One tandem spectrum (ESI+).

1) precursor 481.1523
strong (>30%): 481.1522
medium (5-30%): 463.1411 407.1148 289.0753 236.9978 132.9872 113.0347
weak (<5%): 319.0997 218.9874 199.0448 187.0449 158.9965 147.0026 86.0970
Neutral losses: C6H10O5 to 319.0997. The ion is C17H30NaO14+. This ion alone may not settle the call. Retention 0.8 min.

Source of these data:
Source: Stachytarpheta cayennensis
Acquired on: Q Exactive
This injection: latitude and longitude as deposited: 21.59 N, 157.96 W; extract: methanol-water (4:1); method: C18 reverse phase, positive mode, Q Exactive; material: plant
Dataset: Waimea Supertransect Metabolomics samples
